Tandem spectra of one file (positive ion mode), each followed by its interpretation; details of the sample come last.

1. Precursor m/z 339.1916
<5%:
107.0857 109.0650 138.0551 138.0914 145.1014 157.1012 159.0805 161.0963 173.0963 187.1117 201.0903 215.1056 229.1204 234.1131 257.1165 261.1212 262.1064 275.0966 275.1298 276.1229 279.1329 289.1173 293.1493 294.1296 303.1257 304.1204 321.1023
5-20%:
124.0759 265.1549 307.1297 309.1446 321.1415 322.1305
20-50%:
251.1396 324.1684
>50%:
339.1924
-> Ion formula probably C17H27N2O5+. A better scan would help confirm this. Confidence 0.77. Elutes at 3.9 min.
Assigned peaks: 107.0857 C8H11+; 109.0650 C7H9O+; 124.0759 C7H10NO+; 138.0551 C7H8NO2+; 138.0914 C8H12NO+; 145.1014 C11H13+; 157.1012 C12H13+; 159.0805 C11H11O+; 161.0963 C11H13O+; 173.0963 C12H13O+; 187.1117 C13H15O+; 234.1131 C13H16NO3+; 251.1396 C13H19N2O3+ (C4H8O2 lost); 265.1549 C14H21N2O3+ (C3H6O2 lost); 276.1229 C15H18NO4+ (C2H9NO lost); 293.1493 C15H21N2O4+ (C2H6O lost); 309.1446 C15H21N2O5+ (C2H6 lost); 324.1684 C16H24N2O5+•; 339.1924 precursor

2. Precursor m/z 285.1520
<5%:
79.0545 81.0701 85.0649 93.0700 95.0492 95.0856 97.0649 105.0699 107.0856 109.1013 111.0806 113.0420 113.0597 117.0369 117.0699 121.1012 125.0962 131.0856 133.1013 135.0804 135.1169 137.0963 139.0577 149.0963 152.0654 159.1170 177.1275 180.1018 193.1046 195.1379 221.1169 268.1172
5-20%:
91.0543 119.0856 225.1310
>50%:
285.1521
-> Ion formula probably C15H25O3S+. Confidence 0.85. Elutes at 3.7 min.
Assigned peaks: 79.0545 C6H7+; 81.0701 C6H9+; 85.0649 C5H9O+; 91.0543 C7H7+; 93.0700 C7H9+; 95.0492 C6H7O+; 95.0856 C7H11+; 97.0649 C6H9O+; 105.0699 C8H9+; 107.0856 C8H11+; 109.1013 C8H13+; 111.0806 C7H11O+; 113.0420 C6H9S+; 113.0597 C6H9O2+; 117.0369 C5H9OS+; 117.0699 C9H9+; 119.0856 C9H11+; 121.1012 C9H13+; 125.0962 C8H13O+; 131.0856 C10H11+; 133.1013 C10H13+; 135.0804 C9H11O+; 135.1169 C10H15+; 137.0963 C9H13O+; 139.0577 C8H11S+; 149.0963 C10H13O+; 152.0654 C9H12S+•; 159.1170 C12H15+; 177.1275 C12H17O+; 193.1046 C12H17S+ (C3H8O3 lost); 195.1379 C12H19O2+ (C3H6OS lost); 221.1169 C13H17O3+ (C2H8S lost); 225.1310 C13H21OS+ (C2H4O2 lost); 285.1521 precursor

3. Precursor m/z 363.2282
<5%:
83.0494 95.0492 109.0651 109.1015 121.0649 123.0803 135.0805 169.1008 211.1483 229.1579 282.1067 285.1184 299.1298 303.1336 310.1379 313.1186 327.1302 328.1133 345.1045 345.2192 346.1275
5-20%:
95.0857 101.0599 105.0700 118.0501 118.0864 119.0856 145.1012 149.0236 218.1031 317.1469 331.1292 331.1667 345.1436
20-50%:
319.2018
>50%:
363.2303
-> Ion formula probably C20H31N2O4+. A better scan would help confirm this. Confidence 0.90. Elutes at 4.0 min.
Assigned peaks: 83.0494 C5H7O+; 95.0492 C6H7O+; 95.0857 C7H11+; 101.0599 C5H9O2+; 105.0700 C8H9+; 109.0651 C7H9O+; 109.1015 C8H13+; 118.0501 C4H8NO3+; 118.0864 C5H12NO2+; 119.0856 C9H11+; 121.0649 C8H9O+; 123.0803 C8H11O+; 135.0805 C9H11O+; 145.1012 C11H13+; 149.0236 C8H5O3+; 169.1008 C13H13+; 211.1483 C16H19+; 319.2018 C18H27N2O3+ (C2H4O lost); 363.2303 precursor

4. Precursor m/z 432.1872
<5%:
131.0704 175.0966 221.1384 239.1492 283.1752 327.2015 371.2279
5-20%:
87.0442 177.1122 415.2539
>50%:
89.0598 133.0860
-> Ion formula probably C19H30NO10+. Confidence 0.81. Elutes at 3.7 min.
Assigned peaks: 87.0442 C4H7O2+; 89.0598 C4H9O2+; 133.0860 C6H13O3+; 177.1122 C8H17O4+

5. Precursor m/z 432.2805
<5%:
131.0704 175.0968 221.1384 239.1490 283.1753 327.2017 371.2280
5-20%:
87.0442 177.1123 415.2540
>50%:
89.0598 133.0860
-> Likely Nonaethylene glycol, OCCOCCOCCOCCOCCOCCOCCOCCOCCO (C18H38O10, [M+NH4]+). Class: Organooxygen compounds. Confidence 0.88. Elutes at 3.7 min.
Assigned peaks: 87.0442 C4H7O2+; 89.0598 C4H9O2+ from *CCOCCO; 133.0860 C6H13O3+ from *CCOCCOCCO; 177.1123 C8H17O4+ from *CCOCCOCCOCCO; 415.2540 C18H39O10+ (NH3 lost)
Chance of each structure for C18H38O10 [M+NH4]+: Nonaethylene glycol, OCCOCCOCCOCCOCCOCCOCCOCCOCCO: 0.88; not listed: 0.12

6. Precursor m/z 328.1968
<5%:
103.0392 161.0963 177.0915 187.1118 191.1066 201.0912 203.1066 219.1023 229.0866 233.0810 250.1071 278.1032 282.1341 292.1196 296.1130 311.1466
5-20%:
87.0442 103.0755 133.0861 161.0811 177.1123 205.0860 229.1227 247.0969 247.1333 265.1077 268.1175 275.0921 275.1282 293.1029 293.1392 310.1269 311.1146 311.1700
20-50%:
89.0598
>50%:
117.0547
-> Tentatively COC(=O)COCCOCCOCCOCCOCCO or a related isomer (C13H26O8, [M+NH4]+). Confidence 0.52. Elutes at 3.7 min.
Assigned peaks: 87.0442 C4H7O2+; 89.0598 C4H9O2+; 103.0392 C4H7O3+; 103.0755 C5H11O2+; 117.0547 C5H9O3+; 133.0861 C6H13O3+; 161.0811 C7H13O4+; 177.1123 C8H17O4+; 311.1700 C13H27O8+ (NH3 lost)
Chance of each structure for C13H26O8 [M+NH4]+: COC(=O)COCCOCCOCCOCCOCCO: 0.24; not listed: 0.76

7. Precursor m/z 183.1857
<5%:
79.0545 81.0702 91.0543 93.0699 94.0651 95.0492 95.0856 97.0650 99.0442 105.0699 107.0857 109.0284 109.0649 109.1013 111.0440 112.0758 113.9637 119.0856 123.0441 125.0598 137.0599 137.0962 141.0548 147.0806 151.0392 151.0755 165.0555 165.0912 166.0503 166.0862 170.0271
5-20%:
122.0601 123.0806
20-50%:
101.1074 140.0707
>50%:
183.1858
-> Ion C11H23N2+, likely [M+H]+ of C11H22N2; structure open. Elutes at 4.0 min.

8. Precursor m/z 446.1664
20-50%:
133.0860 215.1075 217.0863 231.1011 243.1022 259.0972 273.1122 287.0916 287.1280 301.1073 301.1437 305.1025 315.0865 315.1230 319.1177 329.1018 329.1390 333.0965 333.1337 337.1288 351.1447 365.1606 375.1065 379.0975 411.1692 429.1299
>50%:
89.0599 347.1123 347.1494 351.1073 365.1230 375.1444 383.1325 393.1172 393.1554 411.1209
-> Ion C19H28NO11+, likely [M+NH4]+ of C19H24O11; structure open. Confidence 0.88. Elutes at 4.0 min.
Assigned peaks: 89.0599 C4H9O2+; 133.0860 C6H13O3+; 215.1075 C14H15O2+; 217.0863 C13H13O3+; 231.1011 C14H15O3+; 243.1022 C15H15O3+; 273.1122 C16H17O4+; 287.0916 C16H15O5+; 287.1280 C17H19O4+; 301.1073 C17H17O5+; 301.1437 C18H21O4+; 305.1025 C16H17O6+; 315.0865 C17H15O6+; 315.1230 C18H19O5+; 319.1177 C17H19O6+; 329.1018 C18H17O6+; 333.0965 C17H17O7+; 333.1337 C18H21O6+; 337.1288 C17H21O7+; 347.1123 C18H19O7+ (CH9NO4 lost); 351.1073 C17H19O8+ (C2H9NO3 lost); 351.1447 C18H23O7+ (CH5NO4 lost); 365.1230 C18H21O8+ (CH7NO3 lost)

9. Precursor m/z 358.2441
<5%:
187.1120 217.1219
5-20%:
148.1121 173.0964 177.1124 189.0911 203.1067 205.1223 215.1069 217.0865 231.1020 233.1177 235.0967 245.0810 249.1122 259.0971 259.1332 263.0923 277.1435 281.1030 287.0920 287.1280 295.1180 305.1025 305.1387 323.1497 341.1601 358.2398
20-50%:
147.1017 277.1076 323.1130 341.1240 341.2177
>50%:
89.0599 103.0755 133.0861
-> Tentatively COCCOCCOCCOCCOCCOCCOCCO or a related isomer (C15H32O8, [M+NH4]+). Class: Organooxygen compounds. Confidence 0.51. Elutes at 3.8 min.
Assigned peaks: 89.0599 C4H9O2+; 103.0755 C5H11O2+; 133.0861 C6H13O3+; 147.1017 C7H15O3+; 173.0964 C12H13O+; 177.1124 C8H17O4+; 187.1120 C13H15O+; 189.0911 C12H13O2+; 341.2177 C15H33O8+ (NH3 lost); 358.2398 precursor
Chance of each structure for C15H32O8 [M+NH4]+: COCCOCCOCCOCCOCCOCCOCCO: 0.40; not listed: 0.60

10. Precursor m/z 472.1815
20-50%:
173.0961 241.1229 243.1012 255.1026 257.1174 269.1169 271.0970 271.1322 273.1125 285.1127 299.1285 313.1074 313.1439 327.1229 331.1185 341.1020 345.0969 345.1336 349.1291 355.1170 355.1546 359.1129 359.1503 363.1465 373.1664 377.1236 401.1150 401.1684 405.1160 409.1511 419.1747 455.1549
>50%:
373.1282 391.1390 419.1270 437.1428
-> Ion formula C21H30NO11+; adduct and structure open. Confidence 1.00. Elutes at 4.1 min.
Assigned peaks: 173.0961 C12H13O+; 241.1229 C16H17O2+; 243.1012 C15H15O3+; 255.1026 C16H15O3+; 257.1174 C16H17O3+; 273.1125 C16H17O4+; 299.1285 C18H19O4+; 313.1074 C18H17O5+; 313.1439 C19H21O4+; 327.1229 C19H19O5+; 331.1185 C18H19O6+; 341.1020 C19H17O6+; 345.0969 C18H17O7+; 345.1336 C19H21O6+; 349.1291 C18H21O7+; 355.1170 C20H19O6+; 359.1129 C19H19O7+; 359.1503 C20H23O6+; 373.1282 C20H21O7+ (CH9NO4 lost); 377.1236 C19H21O8+ (C2H9NO3 lost); 391.1390 C20H23O8+ (CH7NO3 lost); 401.1684 C18H27NO9+•; 455.1549 C21H27O11+ (NH3 lost)

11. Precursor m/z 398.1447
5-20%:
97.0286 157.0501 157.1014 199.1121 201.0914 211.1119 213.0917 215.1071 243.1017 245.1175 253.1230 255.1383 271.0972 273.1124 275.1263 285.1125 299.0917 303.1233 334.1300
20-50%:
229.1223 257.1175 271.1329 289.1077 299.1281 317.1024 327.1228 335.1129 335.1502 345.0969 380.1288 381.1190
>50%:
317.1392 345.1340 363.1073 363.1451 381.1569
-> Ion formula C18H24NO9+; adduct and structure open. Confidence 0.95. Elutes at 3.8 min.
Assigned peaks: 97.0286 C5H5O2+; 157.0501 C7H9O4+; 157.1014 C12H13+; 199.1121 C14H15O+; 201.0914 C13H13O2+; 211.1119 C15H15O+; 213.0917 C14H13O2+; 215.1071 C14H15O2+; 229.1223 C15H17O2+; 243.1017 C15H15O3+; 245.1175 C15H17O3+; 253.1230 C17H17O2+; 255.1383 C17H19O2+; 257.1175 C16H17O3+; 271.0972 C16H15O4+; 271.1329 C17H19O3+; 273.1124 C16H17O4+; 285.1125 C17H17O4+; 289.1077 C16H17O5+; 299.0917 C17H15O5+ (CH9NO4 lost); 303.1233 C17H19O5+ (CH5NO4 lost); 317.1024 C17H17O6+ (CH7NO3 lost); 335.1129 C17H19O7+ (CH5NO2 lost); 345.0969 C18H17O7+ (2 H2O + NH3 lost); 363.1073 C18H19O8+ (H2O + NH3 lost); 381.1190 C18H21O9+ (NH3 lost)

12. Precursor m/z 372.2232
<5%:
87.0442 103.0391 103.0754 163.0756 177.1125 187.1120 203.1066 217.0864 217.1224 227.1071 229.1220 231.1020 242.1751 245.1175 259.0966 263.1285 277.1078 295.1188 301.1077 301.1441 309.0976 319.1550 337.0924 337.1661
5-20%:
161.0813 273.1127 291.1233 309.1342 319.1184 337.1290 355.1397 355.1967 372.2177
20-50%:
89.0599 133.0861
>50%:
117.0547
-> Tentatively COC(=O)COCCOCCOCCOCCOCCOCCO or a related isomer (C15H30O9, [M+NH4]+). Class: Carboxylic acids and derivatives. Confidence 0.52. Elutes at 4.0 min.
Assigned peaks: 89.0599 C4H9O2+; 117.0547 C5H9O3+; 133.0861 C6H13O3+; 161.0813 C7H13O4+; 177.1125 C8H17O4+; 355.1967 C15H31O9+ (NH3 lost)
Chance of each structure for C15H30O9 [M+NH4]+: COC(=O)COCCOCCOCCOCCOCCOCCO: 0.17; O=C(O)CCOCCOCCOCCOCCOCCOCCO: 0.04; not listed: 0.79

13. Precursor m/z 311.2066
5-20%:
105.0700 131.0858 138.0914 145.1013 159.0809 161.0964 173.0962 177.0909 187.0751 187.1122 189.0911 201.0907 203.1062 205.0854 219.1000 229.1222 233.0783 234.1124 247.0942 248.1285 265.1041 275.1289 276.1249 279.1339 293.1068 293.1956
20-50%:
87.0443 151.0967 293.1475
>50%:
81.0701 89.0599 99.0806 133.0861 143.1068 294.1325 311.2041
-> Neutral losses: H2O to 293.1956. Candidate ion formulas, none certain: C14H31O7+, score 0.86. The first would be C14H30O7 as [M+H]+. If C14H31O7+: peaks explained: 293.1956 C14H29O6+, 161.0964 C11H13O+, 159.0809 C11H11O+, 151.0967 C6H15O4+, 145.1013 C11H13+, 143.1068 C8H15O2+, 133.0861 C6H13O3+, 131.0858 C10H11+, 105.0700 C8H9+, 99.0806 C6H11O+, 89.0599 C4H9O2+, 87.0443 C4H7O2+, 81.0701 C6H9+. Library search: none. Elutes at 4.1 min.

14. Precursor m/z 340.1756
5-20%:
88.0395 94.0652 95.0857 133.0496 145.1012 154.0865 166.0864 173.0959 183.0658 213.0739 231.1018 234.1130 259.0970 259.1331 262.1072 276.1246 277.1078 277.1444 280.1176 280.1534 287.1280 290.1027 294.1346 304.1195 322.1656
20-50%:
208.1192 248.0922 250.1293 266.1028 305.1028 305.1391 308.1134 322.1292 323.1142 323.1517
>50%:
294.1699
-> Neutral losses: H2O to 322.1656, H2O + NH3 to 305.1391, CH2O2 to 294.1699, C2H4O2 to 280.1534. Fragments with one fitting formula: 173.0959 C12H13O+, 166.0864 C9H12NO2+, 154.0865 C8H12NO2+, 145.1012 C11H13+, 133.0496 C5H9O4+, 95.0857 C7H11+, 94.0652 C6H8N+, 88.0395 C3H6NO2+. No formula scored well. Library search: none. Elutes at 4.1 min.

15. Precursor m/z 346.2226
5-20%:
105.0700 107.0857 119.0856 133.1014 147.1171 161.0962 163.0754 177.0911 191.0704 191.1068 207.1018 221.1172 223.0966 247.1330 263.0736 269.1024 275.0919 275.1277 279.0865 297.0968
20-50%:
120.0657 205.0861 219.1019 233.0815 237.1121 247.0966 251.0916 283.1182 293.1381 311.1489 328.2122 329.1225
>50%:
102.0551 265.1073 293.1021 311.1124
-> Neutral losses: H2O to 328.2122. Fragments with one fitting formula: 133.1014 C10H13+, 120.0657 C4H10NO3+, 119.0856 C9H11+, 107.0857 C8H11+, 105.0700 C8H9+, 102.0551 C4H8NO2+. No formula scored well. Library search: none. Elutes at 3.9 min.

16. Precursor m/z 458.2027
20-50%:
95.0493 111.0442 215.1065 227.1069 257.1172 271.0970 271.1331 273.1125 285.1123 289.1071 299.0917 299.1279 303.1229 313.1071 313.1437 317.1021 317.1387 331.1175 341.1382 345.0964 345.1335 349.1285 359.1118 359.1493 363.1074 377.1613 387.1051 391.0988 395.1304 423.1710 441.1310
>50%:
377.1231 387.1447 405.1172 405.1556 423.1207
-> Ion C21H32NO10+, likely [M+NH4]+ of C21H28O10; structure open. Confidence 0.98. Elutes at 4.0 min.
Assigned peaks: 95.0493 C6H7O+; 111.0442 C6H7O2+; 215.1065 C14H15O2+; 227.1069 C15H15O2+; 299.1279 C18H19O4+; 313.1071 C18H17O5+; 313.1437 C19H21O4+; 317.1387 C18H21O5+; 331.1175 C18H19O6+; 341.1382 C20H21O5+; 345.0964 C18H17O7+; 345.1335 C19H21O6+; 349.1285 C18H21O7+; 359.1493 C20H23O6+ (CH9NO4 lost); 363.1074 C18H19O8+ (C3H13NO2 lost); 377.1231 C19H21O8+ (C2H11NO2 lost); 387.1447 C21H23O7+ (H9NO3 lost); 405.1556 C21H25O8+ (2 H2O + NH3 lost)

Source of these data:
Source given for the study: Ocean Environmental Samples
Mass spectrometer: Q Exactive
Method: Q Exactive
Title: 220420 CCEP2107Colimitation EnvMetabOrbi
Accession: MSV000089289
